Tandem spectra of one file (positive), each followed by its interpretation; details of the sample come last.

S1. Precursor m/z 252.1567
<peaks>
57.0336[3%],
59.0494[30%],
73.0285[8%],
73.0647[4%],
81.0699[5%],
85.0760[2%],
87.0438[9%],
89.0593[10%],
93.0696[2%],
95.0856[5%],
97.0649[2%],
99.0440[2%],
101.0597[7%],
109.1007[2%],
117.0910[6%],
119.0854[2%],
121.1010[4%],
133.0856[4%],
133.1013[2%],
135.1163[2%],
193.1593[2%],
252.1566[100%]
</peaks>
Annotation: Ranked ion formulas (unconfirmed): C12H23NNaO3+, score 0.08. Fragments with one fitting formula: 117.0910 C6H13O2+, 109.1007 C8H13+, 101.0597 C5H9O2+, 99.0440 C5H7O2+, 97.0649 C6H9O+, 95.0856 C7H11+, 89.0593 C4H9O2+, 87.0438 C4H7O2+, 85.0760 C4H9N2+, 81.0699 C6H9+, 73.0647 C4H9O+, 73.0285 C3H5O2+, 59.0494 C3H7O+, 57.0336 C3H5O+. It comes off at 10.4 min.

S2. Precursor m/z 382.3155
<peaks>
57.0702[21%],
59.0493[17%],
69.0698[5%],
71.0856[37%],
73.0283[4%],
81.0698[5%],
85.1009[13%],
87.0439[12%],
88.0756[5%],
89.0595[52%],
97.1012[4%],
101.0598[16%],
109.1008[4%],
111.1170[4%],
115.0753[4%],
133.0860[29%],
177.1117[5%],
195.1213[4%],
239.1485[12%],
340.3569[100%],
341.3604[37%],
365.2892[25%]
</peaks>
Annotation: Losses from the precursor: NH3 to 365.2892. Fragments with one fitting formula: 101.0598 C5H9O2+, 89.0595 C4H9O2+, 88.0756 C4H10NO+, 87.0439 C4H7O2+, 85.1009 C6H13+, 71.0856 C5H11+, 69.0698 C5H9+, 59.0493 C3H7O+, 57.0702 C4H9+. It comes off at 10.3 min.

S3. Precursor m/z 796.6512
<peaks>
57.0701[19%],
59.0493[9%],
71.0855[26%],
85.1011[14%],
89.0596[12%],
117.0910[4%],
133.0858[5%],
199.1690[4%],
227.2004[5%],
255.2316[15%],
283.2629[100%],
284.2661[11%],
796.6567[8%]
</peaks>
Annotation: Fragments with one fitting formula: 89.0596 C4H9O2+, 85.1011 C6H13+, 71.0855 C5H11+, 59.0493 C3H7O+, 57.0701 C4H9+. It comes off at 10.5 min.

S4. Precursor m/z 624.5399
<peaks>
57.0337[5%] [C3H5O+],
57.0701[87%] [C4H9+],
59.0493[61%] [C3H7O+],
69.0699[5%] [C5H9+],
71.0855[100%] [C5H11+],
83.0854[5%] [C6H11+],
85.1011[71%] [C6H13+],
97.1011[8%] [C7H13+],
99.1167[11%] [C7H15+],
101.0960[6%] [C6H13O+],
103.0753[7%] [C5H11O2+],
111.1167[5%] [C8H15+],
113.1323[7%] [C8H17+],
115.0752[3%],
117.0908[24%] [C6H13O2+],
127.1480[6%] [C9H19+],
141.1636[4%] [C10H21+],
161.1169[3%],
175.1326[3%],
197.2263[8%] [C14H29+],
255.2679[17%] [C17H35O+],
313.3096[20%] [C20H41O2+]
</peaks>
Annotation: Ion formula probably C34H74NO8+. It comes off at 9.8 min.
Chance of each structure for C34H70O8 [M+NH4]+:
- CCCCCCCCCCCCCCCOCC(C)OCC(C)OCC(C)OCC(C)OCC(C)OCCOCCO (6%)
- CCCCCCCCCCCCCOCC(C)OCC(C)OCC(C)OCC(C)OCC(C)OCC(C)OCC(C)O (in silico) (6%)
- CCCCCCCCCCCCCCCCOCC(C)OCC(C)OCC(C)OCC(C)OCCOCCOCCO (in silico) (5%)
- something else (83%)

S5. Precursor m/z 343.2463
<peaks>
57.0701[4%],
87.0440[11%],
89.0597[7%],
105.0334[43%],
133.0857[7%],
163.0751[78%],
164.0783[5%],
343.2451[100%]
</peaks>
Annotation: Fragments with one fitting formula: 89.0597 C4H9O2+, 87.0440 C4H7O2+. It comes off at 10.9 min.

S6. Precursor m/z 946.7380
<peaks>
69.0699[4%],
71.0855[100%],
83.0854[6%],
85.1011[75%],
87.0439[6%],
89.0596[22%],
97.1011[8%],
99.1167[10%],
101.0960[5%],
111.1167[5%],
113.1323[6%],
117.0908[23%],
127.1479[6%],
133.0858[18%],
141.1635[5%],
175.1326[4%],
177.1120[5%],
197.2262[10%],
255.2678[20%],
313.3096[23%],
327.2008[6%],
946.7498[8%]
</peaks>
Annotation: Fragments with one fitting formula: 127.1479 C9H19+, 117.0908 C6H13O2+, 113.1323 C8H17+, 101.0960 C6H13O+, 99.1167 C7H15+, 97.1011 C7H13+, 89.0596 C4H9O2+, 87.0439 C4H7O2+, 85.1011 C6H13+, 83.0854 C6H11+, 71.0855 C5H11+. It comes off at 9.8 min.

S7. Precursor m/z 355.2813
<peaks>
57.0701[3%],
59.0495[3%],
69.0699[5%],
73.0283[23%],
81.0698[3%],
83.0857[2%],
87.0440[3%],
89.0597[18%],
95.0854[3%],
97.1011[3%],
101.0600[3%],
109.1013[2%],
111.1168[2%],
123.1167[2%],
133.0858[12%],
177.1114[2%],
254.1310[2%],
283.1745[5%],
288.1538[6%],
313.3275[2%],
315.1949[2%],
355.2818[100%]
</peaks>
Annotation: Ranked ion formulas (unconfirmed): C19H40NaO4+, score 0.09. Fragments with one fitting formula: 123.1167 C9H15+, 111.1168 C8H15+, 109.1013 C8H13+, 101.0600 C5H9O2+, 97.1011 C7H13+, 95.0854 C7H11+, 89.0597 C4H9O2+, 87.0440 C4H7O2+, 83.0857 C6H11+, 81.0698 C6H9+, 73.0283 C3H5O2+, 69.0699 C5H9+, 59.0495 C3H7O+, 57.0701 C4H9+. It comes off at 11.4 min.

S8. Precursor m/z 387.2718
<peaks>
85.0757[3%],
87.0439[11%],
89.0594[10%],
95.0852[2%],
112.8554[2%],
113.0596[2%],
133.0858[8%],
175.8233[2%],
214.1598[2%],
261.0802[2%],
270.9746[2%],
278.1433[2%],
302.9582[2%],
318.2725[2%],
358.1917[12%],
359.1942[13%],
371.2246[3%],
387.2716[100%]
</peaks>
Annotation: Ion formula probably C24H36NO3+. The selected precursor is its M+1 isotope peak. It comes off at 10.4 min.

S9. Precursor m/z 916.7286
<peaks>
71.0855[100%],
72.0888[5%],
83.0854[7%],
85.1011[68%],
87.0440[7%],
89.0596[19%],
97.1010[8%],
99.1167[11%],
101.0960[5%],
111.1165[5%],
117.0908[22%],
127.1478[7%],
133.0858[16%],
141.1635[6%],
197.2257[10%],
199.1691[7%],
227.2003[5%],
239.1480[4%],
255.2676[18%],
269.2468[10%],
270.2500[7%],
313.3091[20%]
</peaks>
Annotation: Fragments with one fitting formula: 141.1635 C10H21+, 127.1478 C9H19+, 117.0908 C6H13O2+, 99.1167 C7H15+, 97.1010 C7H13+, 89.0596 C4H9O2+, 87.0440 C4H7O2+, 85.1011 C6H13+, 83.0854 C6H11+, 71.0855 C5H11+. It comes off at 10.1 min.

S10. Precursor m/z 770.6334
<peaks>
57.0338[7%] [C3H5O+],
57.0701[100%] [C4H9+],
59.0493[73%] [C3H7O+],
69.0698[4%] [C5H9+],
71.0855[98%] [C5H11+],
83.0854[4%] [C6H11+],
85.1011[70%] [C6H13+],
89.0596[4%],
97.1010[6%] [C7H13+],
99.1167[12%] [C7H15+],
101.0961[9%] [C6H13O+],
103.0752[4%] [C5H11O2+],
111.1167[4%],
113.1323[8%] [C8H17+],
115.0752[5%] [C6H11O2+],
117.0909[28%] [C6H13O2+],
127.1480[4%] [C9H19+],
133.0858[4%],
169.1949[8%] [C12H25+],
175.1326[6%] [C9H19O3+],
227.2366[18%] [C15H31O+],
285.2785[24%] [C18H37O2+]
</peaks>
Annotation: Likely formula C41H84O11 ([M+NH4]+, ion C41H88NO11+). It comes off at 9.9 min.
Chance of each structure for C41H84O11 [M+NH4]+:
- CCCCCCCCCCCCCCCOCC(C)OCC(C)OCC(C)OCC(C)OCC(C)OCC(C)OCCOCCOCCOCCO (8%)
- CCCCCCCCCCCCCCOCC(C)OCC(C)OCC(C)OCC(C)OCC(C)OCC(C)OCC(C)OCCOCCOCCO (in silico) (3%)
- something else (89%)

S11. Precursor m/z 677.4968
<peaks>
57.0337[3%] [C3H5O+],
57.0701[36%] [C4H9+],
59.0494[40%] [C3H7O+],
60.0446[4%],
69.0700[4%] [C5H9+],
71.0855[41%] [C5H11+],
73.0285[3%] [C3H5O2+],
81.0696[5%] [C6H9+],
85.1010[16%] [C6H13+],
87.0440[13%] [C4H7O2+],
89.0596[17%],
95.0853[5%] [C7H11+],
97.1010[5%] [C7H13+],
117.0907[10%] [C6H13O2+],
133.0858[11%],
211.0937[11%] [C9H16NaO4+],
255.2321[4%] [C16H31O2+],
283.2638[3%] [C18H35O2+],
421.2529[4%],
505.3512[3%],
677.4962[100%] [precursor]
</peaks>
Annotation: Ion formula probably C38H70NaO8+. It comes off at 10.6 min.

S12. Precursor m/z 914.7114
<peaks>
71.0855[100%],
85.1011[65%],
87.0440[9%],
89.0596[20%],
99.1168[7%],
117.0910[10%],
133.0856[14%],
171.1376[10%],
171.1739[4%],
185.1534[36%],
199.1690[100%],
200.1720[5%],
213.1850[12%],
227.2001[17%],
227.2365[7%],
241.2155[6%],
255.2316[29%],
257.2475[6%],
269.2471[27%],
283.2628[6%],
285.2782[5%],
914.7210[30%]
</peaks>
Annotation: Fragments with one fitting formula: 171.1376 C10H19O2+, 117.0910 C6H13O2+, 99.1168 C7H15+, 89.0596 C4H9O2+, 87.0440 C4H7O2+, 85.1011 C6H13+, 71.0855 C5H11+. It comes off at 10.2 min.

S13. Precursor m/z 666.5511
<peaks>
57.0701[80%] [C4H9+],
59.0494[43%] [C3H7O+],
71.0855[100%] [C5H11+],
85.1011[66%] [C6H13+],
87.0439[8%] [C4H7O2+],
89.0596[11%],
99.1167[8%] [C7H15+],
117.0909[9%] [C6H13O2+],
133.0858[7%],
141.1636[5%] [C10H21+],
171.1378[11%] [C10H19O2+],
171.1739[5%] [C11H23O+],
185.1534[30%] [C11H21O2+],
199.1691[65%] [C12H23O2+],
199.2052[10%] [C13H27O+],
213.1847[9%] [C13H25O2+],
227.2004[10%] [C14H27O2+],
229.2160[6%] [C14H29O2+],
241.2155[5%] [C15H29O2+],
257.2476[6%] [C16H33O2+],
311.2938[10%] [C20H39O2+],
666.5529[10%] [precursor]
</peaks>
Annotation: Ion formula probably C36H76NO9+. It comes off at 9.9 min.
Chance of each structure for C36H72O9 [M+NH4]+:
- CCCCCCCCCCCCOCCOCCOCCOCCOCCOCCOCCOC(=O)CCCCCCCCC (18%)
- CCCCCCCCCCCC(=O)OCCOCCOCCOCCOCCOCCOCCOCCCCCCCCCC (11%)
- CCCCCCCCCCCCCCCCCC(=O)OCCOCCOCCOCCOCCOCCOCCOCCCC (10%)
- CCCCCCCCCCCCCOCCOCCOCCOCCOCCOCCOCCOC(=O)CCCCCCCC (8%)
- CCCCCCCCCCCCCCCCCCOCCOCCOCCOCCOCCOCCOCCOC(=O)CCC (4%)
- something else (49%)

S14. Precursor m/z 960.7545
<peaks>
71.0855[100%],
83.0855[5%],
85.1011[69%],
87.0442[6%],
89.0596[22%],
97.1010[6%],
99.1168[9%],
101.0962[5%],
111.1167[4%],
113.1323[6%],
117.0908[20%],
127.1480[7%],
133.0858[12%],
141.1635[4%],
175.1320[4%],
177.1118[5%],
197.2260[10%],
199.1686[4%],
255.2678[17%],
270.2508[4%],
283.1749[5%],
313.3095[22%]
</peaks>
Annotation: Fragments with one fitting formula: 127.1480 C9H19+, 117.0908 C6H13O2+, 113.1323 C8H17+, 101.0962 C6H13O+, 99.1168 C7H15+, 97.1010 C7H13+, 89.0596 C4H9O2+, 87.0442 C4H7O2+, 85.1011 C6H13+, 71.0855 C5H11+. It comes off at 10.1 min.

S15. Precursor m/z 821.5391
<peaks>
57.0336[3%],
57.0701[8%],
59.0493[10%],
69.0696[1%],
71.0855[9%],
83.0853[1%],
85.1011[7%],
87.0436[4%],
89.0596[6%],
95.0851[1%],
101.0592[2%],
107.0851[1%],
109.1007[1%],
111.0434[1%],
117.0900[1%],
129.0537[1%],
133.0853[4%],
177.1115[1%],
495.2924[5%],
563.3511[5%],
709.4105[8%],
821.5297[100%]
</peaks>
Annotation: Fragments with one fitting formula: 109.1007 C8H13+, 107.0851 C8H11+, 101.0592 C5H9O2+, 95.0851 C7H11+, 89.0596 C4H9O2+, 87.0436 C4H7O2+, 85.1011 C6H13+, 83.0853 C6H11+, 71.0855 C5H11+, 69.0696 C5H9+, 59.0493 C3H7O+, 57.0701 C4H9+, 57.0336 C3H5O+. It comes off at 9.9 min.

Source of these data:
Source given for the study: built environment
Instrument: Q Exactive
Sample metadata: material: metal surface swab; extract: 50% ethanol; setting: office building; method: C18 positive ESI Q Exactive Plus; surface location: water_fountain
Title: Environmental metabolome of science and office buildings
